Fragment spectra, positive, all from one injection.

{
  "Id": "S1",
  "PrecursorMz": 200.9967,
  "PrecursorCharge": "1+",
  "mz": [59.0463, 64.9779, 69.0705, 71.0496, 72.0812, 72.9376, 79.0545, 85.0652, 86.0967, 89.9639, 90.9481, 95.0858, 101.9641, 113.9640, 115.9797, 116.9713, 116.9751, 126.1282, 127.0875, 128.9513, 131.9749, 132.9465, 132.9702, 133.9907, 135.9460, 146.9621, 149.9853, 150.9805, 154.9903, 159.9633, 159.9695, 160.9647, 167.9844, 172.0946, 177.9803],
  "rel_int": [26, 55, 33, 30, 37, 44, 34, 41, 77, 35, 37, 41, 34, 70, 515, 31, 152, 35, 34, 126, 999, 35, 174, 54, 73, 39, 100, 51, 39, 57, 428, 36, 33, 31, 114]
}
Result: Likely inorganic or metal-containing ion. RT = 259 s

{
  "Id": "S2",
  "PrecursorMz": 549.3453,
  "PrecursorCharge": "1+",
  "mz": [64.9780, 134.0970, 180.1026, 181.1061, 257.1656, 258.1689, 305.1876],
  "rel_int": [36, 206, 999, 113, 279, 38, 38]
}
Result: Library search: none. Ranked ion formulas (unconfirmed): C32H45N4O4+ (score 0.21, explains 92%). By mass alone: 134.0970 C9H12N+. RT = 260 s

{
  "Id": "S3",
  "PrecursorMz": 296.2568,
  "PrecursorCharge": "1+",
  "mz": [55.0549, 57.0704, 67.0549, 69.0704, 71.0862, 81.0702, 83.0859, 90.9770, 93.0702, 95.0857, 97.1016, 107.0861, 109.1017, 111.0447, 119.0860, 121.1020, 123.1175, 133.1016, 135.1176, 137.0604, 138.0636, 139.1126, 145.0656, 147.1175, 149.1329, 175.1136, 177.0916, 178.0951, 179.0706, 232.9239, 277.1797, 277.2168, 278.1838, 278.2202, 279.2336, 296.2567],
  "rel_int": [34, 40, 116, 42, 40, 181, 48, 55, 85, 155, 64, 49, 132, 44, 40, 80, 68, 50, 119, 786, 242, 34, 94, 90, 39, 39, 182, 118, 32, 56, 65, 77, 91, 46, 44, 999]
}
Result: Best ion formula, uncertain: C16H35NNaO2+. Another ion of the same compound would help confirm this. RT = 262 s

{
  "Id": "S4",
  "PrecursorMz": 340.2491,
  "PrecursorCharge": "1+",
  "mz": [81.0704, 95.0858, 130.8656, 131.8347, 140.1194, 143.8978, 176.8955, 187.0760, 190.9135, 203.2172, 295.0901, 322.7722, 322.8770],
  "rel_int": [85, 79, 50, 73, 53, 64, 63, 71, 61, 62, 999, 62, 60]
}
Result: Best ion formula, uncertain: C19H34NO4+. A better scan would help confirm this. Some main peaks are unassigned, so the spectrum may be mixed. RT = 262 s

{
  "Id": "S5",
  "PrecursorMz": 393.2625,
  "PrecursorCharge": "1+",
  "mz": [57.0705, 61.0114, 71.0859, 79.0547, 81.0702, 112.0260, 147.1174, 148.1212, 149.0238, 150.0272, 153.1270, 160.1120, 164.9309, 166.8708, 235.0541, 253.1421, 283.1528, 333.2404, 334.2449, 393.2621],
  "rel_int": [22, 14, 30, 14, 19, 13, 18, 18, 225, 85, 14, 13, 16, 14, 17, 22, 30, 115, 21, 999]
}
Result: Likely formula C21H38O5 ([M+Na]+, ion C21H38NaO5+). RT = 257 s

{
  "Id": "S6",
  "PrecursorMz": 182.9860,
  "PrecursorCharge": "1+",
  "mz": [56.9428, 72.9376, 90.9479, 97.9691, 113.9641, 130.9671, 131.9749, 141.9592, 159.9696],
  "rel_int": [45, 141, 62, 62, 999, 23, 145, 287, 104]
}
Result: Likely inorganic or metal-containing ion. RT = 260 s

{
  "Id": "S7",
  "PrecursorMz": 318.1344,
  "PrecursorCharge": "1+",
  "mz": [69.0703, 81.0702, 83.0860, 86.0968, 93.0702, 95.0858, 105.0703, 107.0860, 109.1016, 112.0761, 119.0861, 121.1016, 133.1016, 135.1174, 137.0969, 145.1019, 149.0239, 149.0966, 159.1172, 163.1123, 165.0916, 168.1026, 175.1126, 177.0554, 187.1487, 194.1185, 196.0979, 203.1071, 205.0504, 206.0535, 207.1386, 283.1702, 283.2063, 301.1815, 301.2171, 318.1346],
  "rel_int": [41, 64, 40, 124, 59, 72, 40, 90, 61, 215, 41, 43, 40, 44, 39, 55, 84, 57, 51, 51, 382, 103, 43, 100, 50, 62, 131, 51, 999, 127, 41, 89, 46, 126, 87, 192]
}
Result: Likely Piperodione, O=C(CCC(=O)c1ccc2c(c1)OCO2)C(=O)N1CCCCC1 (C17H19NO5, [M+H]+). RT = 260 s.
Possible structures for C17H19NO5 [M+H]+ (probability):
Piperodione, O=C(CCC(=O)c1ccc2c(c1)OCO2)C(=O)N1CCCCC1: 75%
something else: 25%
Peak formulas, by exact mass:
m/z 69.0703 C5H9+
m/z 81.0702 C6H9+
m/z 83.0860 C6H11+
m/z 86.0968 C5H12N+ from *N1CCCCC1
m/z 93.0702 C7H9+
m/z 95.0858 C7H11+
m/z 105.0703 C8H9+
m/z 107.0860 C8H11+
m/z 109.1016 C8H13+
m/z 112.0761 C6H10NO+ from *C(=O)N1CCCCC1
m/z 119.0861 C9H11+ (C8H9NO5 lost)
m/z 121.1016 C9H13+ (C8H7NO5 lost)
m/z 133.1016 C10H13+ (C7H7NO5 lost)
m/z 135.1174 C10H15+ (C7H5NO5 lost)
m/z 145.1019 C11H13+ (C6H7NO5 lost)
m/z 149.0239 C8H5O3+ from *C(=O)c1ccc2c(c1)OCO2
m/z 149.0966 C10H13O+ (C7H7NO4 lost)
m/z 159.1172 C12H15+ (C5H5NO5 lost)
m/z 163.1123 C11H15O+ (C6H5NO4 lost)
m/z 165.0916 C10H13O2+ (C7H7NO3 lost)
m/z 168.1026 C9H14NO2+ from *CCC(=O)C(=O)N1CCCCC1
m/z 175.1126 C12H15O+ (C5H5NO4 lost)
m/z 177.0554 C10H9O3+ from *CCC(=O)c1ccc2c(c1)OCO2
m/z 187.1487 C14H19+ (C3HNO5 lost)
m/z 194.1185 C11H16NO2+ (C6H4O3 lost)
m/z 196.0979 C10H14NO3+ from *C(=O)CCC(=O)C(=O)N1CCCCC1
m/z 203.1071 C13H15O2+ (C4H5NO3 lost)
m/z 205.0504 C11H9O4+ from *C(=O)CCC(=O)c1ccc2c(c1)OCO2
m/z 318.1346 precursor

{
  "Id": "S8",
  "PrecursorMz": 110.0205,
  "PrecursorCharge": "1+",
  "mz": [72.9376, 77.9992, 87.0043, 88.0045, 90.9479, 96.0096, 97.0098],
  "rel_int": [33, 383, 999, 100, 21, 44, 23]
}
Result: Likely magnesium adduct ion: MgC2H4N3O+. A better scan would help confirm this. RT = 260 s

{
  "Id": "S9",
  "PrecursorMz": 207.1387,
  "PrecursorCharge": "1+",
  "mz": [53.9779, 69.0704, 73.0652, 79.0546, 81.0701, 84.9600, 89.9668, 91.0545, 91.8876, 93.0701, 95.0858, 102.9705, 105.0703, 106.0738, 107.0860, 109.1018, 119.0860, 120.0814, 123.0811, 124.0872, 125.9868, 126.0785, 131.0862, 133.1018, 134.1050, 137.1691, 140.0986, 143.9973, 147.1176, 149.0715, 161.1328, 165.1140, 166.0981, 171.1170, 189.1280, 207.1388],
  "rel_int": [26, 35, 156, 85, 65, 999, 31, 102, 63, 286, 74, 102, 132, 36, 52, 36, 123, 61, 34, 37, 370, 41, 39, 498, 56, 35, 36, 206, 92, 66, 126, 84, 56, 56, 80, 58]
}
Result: The ion is C13H19O2+. A better scan would help confirm this. Some main peaks are unassigned, so the spectrum may be mixed. RT = 257 s

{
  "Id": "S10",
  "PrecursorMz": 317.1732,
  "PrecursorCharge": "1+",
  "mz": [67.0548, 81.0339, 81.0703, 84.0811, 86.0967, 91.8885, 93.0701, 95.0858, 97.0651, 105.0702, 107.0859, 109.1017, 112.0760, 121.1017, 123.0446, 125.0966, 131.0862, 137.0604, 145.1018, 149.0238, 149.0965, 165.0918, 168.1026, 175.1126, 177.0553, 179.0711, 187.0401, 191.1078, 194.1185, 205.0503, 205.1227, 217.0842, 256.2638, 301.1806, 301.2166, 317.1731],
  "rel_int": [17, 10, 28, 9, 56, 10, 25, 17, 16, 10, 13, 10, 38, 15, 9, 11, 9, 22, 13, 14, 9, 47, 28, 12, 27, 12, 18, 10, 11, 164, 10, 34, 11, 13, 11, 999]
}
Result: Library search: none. No confident formula. By mass alone: 168.1026 C9H14NO2+, 165.0918 C10H13O2+, 149.0965 C10H13O+, 145.1018 C11H13+, 137.0604 C8H9O2+, 131.0862 C10H11+, 125.0966 C8H13O+, 123.0446 C7H7O2+, 121.1017 C9H13+, 112.0760 C6H10NO+, 109.1017 C8H13+, 107.0859 C8H11+, 105.0702 C8H9+, 97.0651 C6H9O+, 95.0858 C7H11+, 93.0701 C7H9+, 86.0967 C5H12N+, 84.0811 C5H10N+, 81.0703 C6H9+, 81.0339 C5H5O+, 67.0548 C5H7+. Commonly read as 86.0967 (leucine or isoleucine immonium), though other structures fit. RT = 261 s

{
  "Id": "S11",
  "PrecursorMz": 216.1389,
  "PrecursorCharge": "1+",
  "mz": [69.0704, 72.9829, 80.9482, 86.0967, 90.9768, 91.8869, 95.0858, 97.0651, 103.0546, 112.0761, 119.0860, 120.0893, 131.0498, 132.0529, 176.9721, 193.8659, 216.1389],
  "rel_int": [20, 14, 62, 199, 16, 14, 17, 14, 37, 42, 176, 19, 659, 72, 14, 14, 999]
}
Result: Tentatively N-Cinnamoylpiperidine, O=C(C=Cc1ccccc1)N1CCCCC1 (C14H17NO, [M+H]+). Likely class: Cinnamic acids and derivatives. RT = 257 s.
Possible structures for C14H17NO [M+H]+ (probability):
N-Cinnamoylpiperidine, O=C(C=Cc1ccccc1)N1CCCCC1: 68%
something else: 32%
Peak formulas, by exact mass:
m/z 86.0967 C5H12N+ (C9H6O lost)
m/z 103.0546 C8H7+ (C6H11NO lost)
m/z 112.0761 C6H10NO+ (C8H8 lost)
m/z 119.0860 C9H11+ (C5H7NO lost)
m/z 131.0498 C9H7O+ (C5H11N lost)
m/z 216.1389 precursor

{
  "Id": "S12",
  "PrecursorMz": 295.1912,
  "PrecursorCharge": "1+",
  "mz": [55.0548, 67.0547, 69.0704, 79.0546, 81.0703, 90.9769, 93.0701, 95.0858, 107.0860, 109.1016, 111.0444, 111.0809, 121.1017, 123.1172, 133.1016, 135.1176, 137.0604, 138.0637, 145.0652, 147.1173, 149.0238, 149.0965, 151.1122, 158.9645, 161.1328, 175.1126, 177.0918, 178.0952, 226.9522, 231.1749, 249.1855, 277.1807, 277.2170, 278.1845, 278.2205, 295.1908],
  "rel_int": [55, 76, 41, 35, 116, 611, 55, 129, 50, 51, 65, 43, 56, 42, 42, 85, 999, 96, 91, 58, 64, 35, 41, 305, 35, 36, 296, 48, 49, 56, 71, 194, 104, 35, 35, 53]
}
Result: Tentatively 6-Gingerol, CCCCCC(O)CC(=O)CCc1ccc(O)c(OC)c1 or a related isomer (C17H26O4, [M+H]+). RT = 263 s.
Possible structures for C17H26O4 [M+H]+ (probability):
6-Gingerol, CCCCCC(O)CC(=O)CCc1ccc(O)c(OC)c1: 36%
Nordihydrocapsiate, COc1cc(COC(=O)CCCCCC(C)C)ccc1O: 4%
something else: 60%
Peak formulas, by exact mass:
m/z 55.0548 C4H7+
m/z 67.0547 C5H7+
m/z 69.0704 C5H9+
m/z 81.0703 C6H9+
m/z 93.0701 C7H9+
m/z 95.0858 C7H11+
m/z 107.0860 C8H11+ (C9H16O4 lost)
m/z 109.1016 C8H13+ (C9H14O4 lost)
m/z 111.0444 C6H7O2+ (C11H20O2 lost)
m/z 111.0809 C7H11O+ (C10H16O3 lost)
m/z 121.1017 C9H13+ (C8H14O4 lost)
m/z 123.1172 C9H15+ (C8H12O4 lost)
m/z 133.1016 C10H13+ (C7H14O4 lost)
m/z 135.1176 C10H15+ (C7H12O4 lost)
m/z 137.0604 C8H9O2+ (C9H18O2 lost)
m/z 145.0652 C10H9O+ (C7H18O3 lost)
m/z 147.1173 C11H15+ (C6H12O4 lost)
m/z 149.0238 C8H5O3+ (C9H22O lost)
m/z 151.1122 C10H15O+ (C7H12O3 lost)
m/z 177.0918 C11H13O2+ (C6H14O2 lost)
m/z 231.1749 C16H23O+ (CH2O2 + H2O lost)
m/z 249.1855 C16H25O2+ (CH2O2 lost)
m/z 277.1807 C17H25O3+ (H2O lost)
m/z 295.1908 precursor

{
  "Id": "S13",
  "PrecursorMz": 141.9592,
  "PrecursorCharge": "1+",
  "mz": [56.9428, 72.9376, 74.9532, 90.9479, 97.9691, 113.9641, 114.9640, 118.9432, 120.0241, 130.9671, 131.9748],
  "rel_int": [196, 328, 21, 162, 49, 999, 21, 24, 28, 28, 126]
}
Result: Likely inorganic or metal-containing ion. RT = 254 s

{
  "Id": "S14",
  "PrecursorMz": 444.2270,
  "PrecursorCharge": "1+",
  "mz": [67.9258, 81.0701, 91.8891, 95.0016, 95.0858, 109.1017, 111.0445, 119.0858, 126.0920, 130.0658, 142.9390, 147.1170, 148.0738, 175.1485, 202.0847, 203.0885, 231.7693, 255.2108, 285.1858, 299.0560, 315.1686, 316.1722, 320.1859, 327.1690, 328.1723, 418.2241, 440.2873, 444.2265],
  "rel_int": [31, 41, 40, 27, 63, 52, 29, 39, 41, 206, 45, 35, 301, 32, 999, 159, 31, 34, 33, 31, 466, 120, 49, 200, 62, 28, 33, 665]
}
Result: Best ion formula, uncertain: C25H31N3NaO3+. A better scan would help confirm this. RT = 255 s.
Peak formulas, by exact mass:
m/z 81.0701 C6H9+
m/z 95.0858 C7H11+
m/z 109.1017 C8H13+
m/z 126.0920 C7H12NO+
m/z 130.0658 C9H8N+
m/z 148.0738 C7H11NNaO+
m/z 202.0847 C10H13NNaO2+
m/z 315.1686 C16H24N2NaO3+ (C9H7N lost)
m/z 327.1690 C17H24N2NaO3+ (C8H7N lost)
m/z 444.2265 precursor

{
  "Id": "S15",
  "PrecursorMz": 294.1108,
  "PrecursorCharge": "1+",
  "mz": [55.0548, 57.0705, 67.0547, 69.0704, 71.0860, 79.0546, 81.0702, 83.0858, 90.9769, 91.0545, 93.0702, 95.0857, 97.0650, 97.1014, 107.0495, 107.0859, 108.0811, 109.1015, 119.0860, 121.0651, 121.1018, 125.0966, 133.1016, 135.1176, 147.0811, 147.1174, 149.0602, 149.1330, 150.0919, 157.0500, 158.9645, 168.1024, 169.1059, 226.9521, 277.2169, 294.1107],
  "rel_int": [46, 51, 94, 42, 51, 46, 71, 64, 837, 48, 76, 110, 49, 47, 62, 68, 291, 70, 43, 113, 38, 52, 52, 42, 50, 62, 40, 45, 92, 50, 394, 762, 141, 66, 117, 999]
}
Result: Best ion formula, uncertain: C16H17NNaO3+. Another ion of the same compound would help confirm this. RT = 255 s

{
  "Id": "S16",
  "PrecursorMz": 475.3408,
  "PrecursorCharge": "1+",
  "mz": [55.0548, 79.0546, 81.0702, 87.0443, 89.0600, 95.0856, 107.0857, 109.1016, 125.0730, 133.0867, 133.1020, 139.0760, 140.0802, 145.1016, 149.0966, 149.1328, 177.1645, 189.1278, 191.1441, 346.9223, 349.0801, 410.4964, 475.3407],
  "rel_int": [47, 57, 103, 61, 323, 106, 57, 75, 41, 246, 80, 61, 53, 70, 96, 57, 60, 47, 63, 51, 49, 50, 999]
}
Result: Likely formula C27H48O5 ([M+Na]+, ion C27H48NaO5+). A better scan would help confirm this. RT = 259 s.
Peak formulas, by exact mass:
m/z 55.0548 C4H7+
m/z 79.0546 C6H7+
m/z 81.0702 C6H9+
m/z 87.0443 C4H7O2+
m/z 95.0856 C7H11+
m/z 107.0857 C8H11+
m/z 109.1016 C8H13+
m/z 133.1020 C10H13+
m/z 139.0760 C8H11O2+
m/z 145.1016 C11H13+
m/z 149.0966 C10H13O+
m/z 149.1328 C11H17+
m/z 177.1645 C13H21+
m/z 189.1278 C13H17O+
m/z 191.1441 C13H19O+
m/z 475.3407 precursor

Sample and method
Species: Homo sapiens
Acquired on: Q Exactive
Sample: treatment: vegan diet; extract: methanol-water (1:1); material: feces; method: Q Exactive, C18 reverse phase, positive mode; material form: aqueous
Study: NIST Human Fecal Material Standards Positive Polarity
